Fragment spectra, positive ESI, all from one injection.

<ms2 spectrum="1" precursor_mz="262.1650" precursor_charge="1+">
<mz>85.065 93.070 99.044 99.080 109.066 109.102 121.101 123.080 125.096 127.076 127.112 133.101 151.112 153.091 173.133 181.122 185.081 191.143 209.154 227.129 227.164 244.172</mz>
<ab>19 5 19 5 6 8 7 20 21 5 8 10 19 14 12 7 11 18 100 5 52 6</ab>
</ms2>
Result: Ion formula C12H24NO5+; adduct and structure open. This scan alone may not settle the call. tR 5.0 min.

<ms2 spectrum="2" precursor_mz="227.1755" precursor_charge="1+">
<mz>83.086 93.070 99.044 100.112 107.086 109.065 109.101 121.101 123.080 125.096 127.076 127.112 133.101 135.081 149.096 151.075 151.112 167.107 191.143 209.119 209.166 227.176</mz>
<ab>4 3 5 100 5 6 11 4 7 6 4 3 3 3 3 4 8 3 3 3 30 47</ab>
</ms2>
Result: C12H23N2O2+; most likely C12H22N2O2 as [M+H]+. No structure assigned. Confidence 0.83. tR 5.0 min.
Chance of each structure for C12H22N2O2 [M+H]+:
  0.39 1,8-diazacyclotetradecane-2,7-dione, O=C1CCCCC(=O)NCCCCCCN1
  0.61 other
Assigned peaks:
  m/z 83.086 C6H11+ loss of C6H12N2O2
  m/z 99.044 C5H7O2+ loss of C7H16N2
  m/z 100.112 C6H14N+ loss of C6H9NO2
  m/z 107.086 C8H11+ loss of C4H12N2O2
  m/z 109.065 C7H9O+ loss of C5H14N2O
  m/z 109.101 C8H13+ loss of C4H10N2O2
  m/z 121.101 C9H13+ loss of C3H10N2O2
  m/z 123.080 C8H11O+ loss of C4H12N2O
  m/z 125.096 C8H13O+ loss of C4H10N2O
  m/z 127.076 C7H11O2+ loss of C5H12N2
  m/z 151.112 C10H15O+ loss of C2H8N2O
  m/z 227.176 C12H23N2O2+ precursor

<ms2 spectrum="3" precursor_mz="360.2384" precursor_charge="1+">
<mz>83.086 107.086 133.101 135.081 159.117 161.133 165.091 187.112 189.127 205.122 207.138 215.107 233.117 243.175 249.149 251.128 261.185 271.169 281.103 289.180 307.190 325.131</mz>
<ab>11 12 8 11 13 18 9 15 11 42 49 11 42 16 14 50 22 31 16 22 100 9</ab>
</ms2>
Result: C18H34NO6+; most likely C18H30O6 as [M+NH4]+. No structure assigned. Confidence 0.89. tR 5.4 min.
Assigned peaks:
  m/z 83.086 C6H11+
  m/z 107.086 C8H11+
  m/z 133.101 C10H13+
  m/z 135.081 C9H11O+
  m/z 159.117 C12H15+
  m/z 161.133 C12H17+ loss of C6H17NO6
  m/z 165.091 C10H13O2+ loss of C8H21NO4
  m/z 187.112 C13H15O+ loss of C5H19NO5
  m/z 189.127 C13H17O+ loss of C5H17NO5
  m/z 243.175 C17H23O+ loss of CH11NO5
  m/z 249.149 C15H21O3+ loss of C3H13NO3
  m/z 261.185 C17H25O2+ loss of CH9NO4
  m/z 271.169 C18H23O2+ loss of H11NO4
  m/z 289.180 C18H25O3+ loss of H9NO3
  m/z 307.190 C18H27O4+ loss of 2 H2O + NH3

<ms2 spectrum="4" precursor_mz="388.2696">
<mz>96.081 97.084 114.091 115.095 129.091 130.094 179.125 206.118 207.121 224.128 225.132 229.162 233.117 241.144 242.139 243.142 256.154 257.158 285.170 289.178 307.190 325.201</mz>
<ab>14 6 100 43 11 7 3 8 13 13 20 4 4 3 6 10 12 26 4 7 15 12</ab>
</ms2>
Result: Tentative composition C20H38NO6+. This scan alone may not settle the call. Confidence 0.80. tR 5.5 min.
Assigned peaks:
  m/z 129.091 C7H13O2+
  m/z 206.118 C12H16NO2+ loss of C8H22O4
  m/z 242.139 C12H20NO4+ loss of C8H18O2
  m/z 256.154 C13H22NO4+ loss of C7H16O2
  m/z 285.170 C15H25O5+ loss of C5H13NO
  m/z 307.190 C18H27O4+ loss of C2H11NO2
  m/z 325.201 C18H29O5+ loss of C2H9NO

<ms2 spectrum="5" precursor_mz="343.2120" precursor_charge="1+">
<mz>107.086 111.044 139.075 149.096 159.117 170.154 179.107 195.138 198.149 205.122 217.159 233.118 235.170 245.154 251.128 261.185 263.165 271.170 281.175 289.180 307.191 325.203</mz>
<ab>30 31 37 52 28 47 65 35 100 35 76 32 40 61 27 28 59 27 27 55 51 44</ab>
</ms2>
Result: C18H31O6+; most likely C18H30O6 as [M+H]+. No structure assigned. Confidence 0.89. tR 5.5 min.
Assigned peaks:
  m/z 107.086 C8H11+
  m/z 111.044 C6H7O2+
  m/z 139.075 C8H11O2+
  m/z 149.096 C10H13O+ loss of C8H18O5
  m/z 159.117 C12H15+ loss of C6H16O6
  m/z 179.107 C11H15O2+ loss of C7H16O4
  m/z 195.138 C12H19O2+ loss of C6H12O4
  m/z 217.159 C15H21O+ loss of C3H10O5
  m/z 235.170 C15H23O2+ loss of C3H8O4
  m/z 245.154 C16H21O2+ loss of C2H10O4
  m/z 261.185 C17H25O2+ loss of CH6O4
  m/z 263.165 C16H23O3+ loss of C2H8O3
  m/z 271.170 C18H23O2+ loss of H8O4
  m/z 281.175 C16H25O4+ loss of C2H6O2
  m/z 289.180 C18H25O3+ loss of 3 H2O
  m/z 307.191 C18H27O4+ loss of 2 H2O

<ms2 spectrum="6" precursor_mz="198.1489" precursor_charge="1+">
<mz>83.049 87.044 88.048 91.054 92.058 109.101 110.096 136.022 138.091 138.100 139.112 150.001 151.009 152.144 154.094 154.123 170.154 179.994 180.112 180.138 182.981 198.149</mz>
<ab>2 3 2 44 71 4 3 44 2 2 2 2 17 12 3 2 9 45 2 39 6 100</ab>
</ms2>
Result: Ion formula C11H20NO2+; adduct and structure open. tR 5.6 min.

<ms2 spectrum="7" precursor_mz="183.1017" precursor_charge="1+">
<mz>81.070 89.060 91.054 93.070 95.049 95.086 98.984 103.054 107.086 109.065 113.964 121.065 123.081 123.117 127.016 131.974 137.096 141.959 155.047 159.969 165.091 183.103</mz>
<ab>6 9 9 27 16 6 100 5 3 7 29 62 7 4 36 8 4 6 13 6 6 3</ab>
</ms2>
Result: C10H15O3+; most likely C10H14O3 as [M+H]+. No structure assigned. Some main peaks are unassigned, so the spectrum may be mixed. tR 5.6 min.

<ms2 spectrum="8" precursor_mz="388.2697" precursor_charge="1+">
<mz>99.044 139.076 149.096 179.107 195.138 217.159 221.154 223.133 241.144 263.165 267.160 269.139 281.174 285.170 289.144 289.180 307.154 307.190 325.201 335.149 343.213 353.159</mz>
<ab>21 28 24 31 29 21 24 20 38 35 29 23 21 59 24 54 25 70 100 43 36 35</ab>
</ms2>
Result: Tentative composition C20H38NO6+. Confidence 0.76. tR 5.7 min.
Assigned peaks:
  m/z 99.044 C5H7O2+
  m/z 139.076 C8H11O2+
  m/z 149.096 C10H13O+
  m/z 179.107 C11H15O2+
  m/z 195.138 C12H19O2+ loss of C8H19NO4
  m/z 241.144 C13H21O4+ loss of C7H17NO2
  m/z 285.170 C15H25O5+ loss of C5H13NO
  m/z 289.180 C18H25O3+ loss of C2H13NO3
  m/z 307.190 C18H27O4+ loss of C2H11NO2
  m/z 325.201 C18H29O5+ loss of C2H9NO
  m/z 343.213 C18H31O6+ loss of C2H7N

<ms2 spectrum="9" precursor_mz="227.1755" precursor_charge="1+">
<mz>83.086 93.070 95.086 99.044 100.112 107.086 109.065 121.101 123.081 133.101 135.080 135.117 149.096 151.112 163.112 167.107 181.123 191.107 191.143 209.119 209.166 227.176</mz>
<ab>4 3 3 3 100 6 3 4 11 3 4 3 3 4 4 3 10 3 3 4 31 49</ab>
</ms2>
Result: Tentatively 1,8-diazacyclotetradecane-2,7-dione, O=C1CCCCC(=O)NCCCCCCN1 (C12H22N2O2, [M+H]+). Confidence 0.64. tR 5.7 min.
Chance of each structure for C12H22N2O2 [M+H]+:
  0.64 1,8-diazacyclotetradecane-2,7-dione, O=C1CCCCC(=O)NCCCCCCN1
  0.36 other
Assigned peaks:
  m/z 83.086 C6H11+ loss of C6H12N2O2
  m/z 100.112 C6H14N+ loss of C6H9NO2
  m/z 107.086 C8H11+ loss of C4H12N2O2
  m/z 123.081 C8H11O+ loss of C4H12N2O
  m/z 151.112 C10H15O+ loss of C2H8N2O
  m/z 163.112 C11H15O+ loss of CH8N2O
  m/z 181.123 C11H17O2+ loss of CH6N2
  m/z 227.176 C12H23N2O2+ precursor

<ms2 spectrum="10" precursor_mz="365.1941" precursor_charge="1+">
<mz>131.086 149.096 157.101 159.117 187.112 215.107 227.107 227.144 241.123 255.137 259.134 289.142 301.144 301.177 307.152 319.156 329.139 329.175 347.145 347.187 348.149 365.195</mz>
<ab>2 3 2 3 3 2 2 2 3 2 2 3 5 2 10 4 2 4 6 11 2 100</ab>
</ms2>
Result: C18H30NaO6+; most likely C18H30O6 as [M+Na]+. No structure assigned. This scan alone may not settle the call. Confidence 0.88. tR 5.8 min.
Assigned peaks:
  m/z 131.086 C10H11+
  m/z 149.096 C10H13O+
  m/z 157.101 C12H13+
  m/z 159.117 C12H15+
  m/z 187.112 C13H15O+ loss of C5H15NaO5
  m/z 227.107 C15H15O2+ loss of C3H15NaO4
  m/z 227.144 C16H19O+ loss of C2H11NaO5
  m/z 241.123 C16H17O2+ loss of C2H13NaO4
  m/z 255.137 C17H19O2+ loss of CH11NaO4
  m/z 259.134 C16H19O3+ loss of C2H11NaO3
  m/z 289.142 C15H22NaO4+ loss of C3H8O2
  m/z 301.177 C17H26NaO3+ loss of CH2O2 + H2O
  m/z 307.152 C15H24NaO5+ loss of C3H6O
  m/z 365.195 C18H30NaO6+ precursor

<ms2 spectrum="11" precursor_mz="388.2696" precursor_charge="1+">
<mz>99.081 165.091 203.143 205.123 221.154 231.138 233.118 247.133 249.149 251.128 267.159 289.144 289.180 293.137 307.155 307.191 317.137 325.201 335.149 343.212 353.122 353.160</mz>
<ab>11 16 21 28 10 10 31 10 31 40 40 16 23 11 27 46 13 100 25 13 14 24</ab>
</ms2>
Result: C20H38NO6+; most likely C20H34O6 as [M+NH4]+. No structure assigned. tR 5.8 min.

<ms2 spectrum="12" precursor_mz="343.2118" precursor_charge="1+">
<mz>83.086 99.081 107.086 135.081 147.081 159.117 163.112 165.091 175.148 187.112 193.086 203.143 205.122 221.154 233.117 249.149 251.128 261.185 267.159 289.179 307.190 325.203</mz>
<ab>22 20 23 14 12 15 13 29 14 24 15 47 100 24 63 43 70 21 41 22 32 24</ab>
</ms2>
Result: Tentative composition C18H31O6+. Confidence 0.81. tR 5.8 min.
Assigned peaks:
  m/z 83.086 C6H11+
  m/z 99.081 C6H11O+
  m/z 107.086 C8H11+
  m/z 135.081 C9H11O+
  m/z 147.081 C10H11O+ loss of C8H20O5
  m/z 159.117 C12H15+ loss of C6H16O6
  m/z 163.112 C11H15O+ loss of C7H16O5
  m/z 165.091 C10H13O2+ loss of C8H18O4
  m/z 175.148 C13H19+ loss of C5H12O6
  m/z 187.112 C13H15O+ loss of C5H16O5
  m/z 221.154 C14H21O2+ loss of C4H10O4
  m/z 249.149 C15H21O3+ loss of C3H10O3
  m/z 261.185 C17H25O2+ loss of CH6O4
  m/z 267.159 C15H23O4+ loss of C3H8O2
  m/z 307.190 C18H27O4+ loss of 2 H2O

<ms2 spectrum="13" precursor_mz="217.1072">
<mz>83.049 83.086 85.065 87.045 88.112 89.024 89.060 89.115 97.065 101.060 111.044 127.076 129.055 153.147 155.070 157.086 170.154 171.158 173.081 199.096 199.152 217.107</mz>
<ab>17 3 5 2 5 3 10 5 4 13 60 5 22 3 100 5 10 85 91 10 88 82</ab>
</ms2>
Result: C10H17O5+; most likely C10H16O5 as [M+H]+. No structure assigned. This scan alone may not settle the call. Confidence 0.72. tR 5.8 min.
Assigned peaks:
  m/z 83.049 C5H7O+ loss of C5H10O4
  m/z 85.065 C5H9O+ loss of C5H8O4
  m/z 89.060 C4H9O2+ loss of C6H8O3
  m/z 97.065 C6H9O+ loss of C4H8O4
  m/z 101.060 C5H9O2+ loss of C5H8O3
  m/z 111.044 C6H7O2+ loss of C4H10O3
  m/z 127.076 C7H11O2+ loss of C3H6O3
  m/z 129.055 C6H9O3+ loss of C4H8O2
  m/z 155.070 C8H11O3+ loss of C2H6O2
  m/z 157.086 C8H13O3+ loss of C2H4O2
  m/z 173.081 C8H13O4+ loss of C2H4O
  m/z 199.096 C10H15O4+ loss of H2O
  m/z 217.107 C10H17O5+ precursor

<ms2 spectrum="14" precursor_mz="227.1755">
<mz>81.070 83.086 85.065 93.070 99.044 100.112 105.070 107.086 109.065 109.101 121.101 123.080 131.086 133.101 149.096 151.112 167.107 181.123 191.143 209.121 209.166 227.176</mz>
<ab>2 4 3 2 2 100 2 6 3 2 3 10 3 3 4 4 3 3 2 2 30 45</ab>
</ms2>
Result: Tentatively 1,8-diazacyclotetradecane-2,7-dione, O=C1CCCCC(=O)NCCCCCCN1 (C12H22N2O2, [M+H]+). Confidence 0.59. tR 5.9 min.
Chance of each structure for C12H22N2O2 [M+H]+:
  0.59 1,8-diazacyclotetradecane-2,7-dione, O=C1CCCCC(=O)NCCCCCCN1
  0.41 other
Assigned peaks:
  m/z 100.112 C6H14N+ loss of C6H9NO2
  m/z 107.086 C8H11+ loss of C4H12N2O2
  m/z 123.080 C8H11O+ loss of C4H12N2O
  m/z 149.096 C10H13O+ loss of C2H10N2O
  m/z 151.112 C10H15O+ loss of C2H8N2O
  m/z 227.176 C12H23N2O2+ precursor

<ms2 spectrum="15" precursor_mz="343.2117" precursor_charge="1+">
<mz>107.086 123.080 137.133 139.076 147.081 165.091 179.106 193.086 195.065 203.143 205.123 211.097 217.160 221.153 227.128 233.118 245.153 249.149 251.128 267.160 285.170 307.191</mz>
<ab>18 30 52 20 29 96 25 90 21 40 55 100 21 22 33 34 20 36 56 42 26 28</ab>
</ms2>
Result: C18H31O6+; most likely C18H30O6 as [M+H]+. No structure assigned. Confidence 0.79. tR 5.9 min.
Assigned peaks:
  m/z 107.086 C8H11+
  m/z 123.080 C8H11O+
  m/z 137.133 C10H17+
  m/z 139.076 C8H11O2+
  m/z 147.081 C10H11O+ loss of C8H20O5
  m/z 165.091 C10H13O2+ loss of C8H18O4
  m/z 179.106 C11H15O2+ loss of C7H16O4
  m/z 211.097 C11H15O4+ loss of C7H16O2
  m/z 217.160 C15H21O+ loss of C3H10O5
  m/z 221.153 C14H21O2+ loss of C4H10O4
  m/z 227.128 C12H19O4+ loss of C6H12O2
  m/z 245.153 C16H21O2+ loss of C2H10O4
  m/z 249.149 C15H21O3+ loss of C3H10O3
  m/z 267.160 C15H23O4+ loss of C3H8O2
  m/z 285.170 C15H25O5+ loss of C3H6O
  m/z 307.191 C18H27O4+ loss of 2 H2O

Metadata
Source given for the study: environmental samples
Mass spectrometer: Q Exactive
Run details: setting: coral reef; material: reef water dissolved organic matter
Title: Moorea2021 Diel PearlJam Recharge
Accession: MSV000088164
